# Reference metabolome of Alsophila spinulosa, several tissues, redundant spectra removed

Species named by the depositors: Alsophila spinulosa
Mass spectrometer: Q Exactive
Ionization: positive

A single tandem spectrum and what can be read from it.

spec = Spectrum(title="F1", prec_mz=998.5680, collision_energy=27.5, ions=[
    (69.0706, 20, "C5H9+"),
    (79.0547, 21, "C6H7+"),
    (81.0340, 9, "C5H5O+"),
    (81.0704, 29, "C6H9+"),
    (91.0547, 37, "C7H7+"),
    (93.0703, 22, "C7H9+"),
    (95.0495, 8, "C6H7O+"),
    (95.0858, 19, "C7H11+"),
    (97.0651, 18, "C6H9O+"),
    (97.1016, 7, "C7H13+"),
    (105.0703, 43, "C8H9+"),
    (107.0493, 12, "C7H7O+"),
    (107.0859, 16, "C8H11+"),
    (109.1016, 9, "C8H13+"),
    (117.0699, 12, "C9H9+"),
    (119.0857, 22, "C9H11+"),
    (131.0855, 11, "C10H11+"),
    (133.1013, 17, "C10H13+"),
    (145.1011, 9, "C11H13+"),
    (147.1166, 8, "C11H15+"),
    (159.1167, 6, "C12H15+"),
    (223.1332, 9, "C13H19O3+"),
    (273.1848, 7, "C18H25O2+"),
    (275.2003, 27, "C18H27O2+"),
    (291.1951, 38, "C18H27O3+"),
    (349.2364, 13),
    (365.2319, 26, "C21H33O5+"),
    (639.4247, 100, "C39H59O7+")
])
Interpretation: Ion formula probably C51H84NO18+.
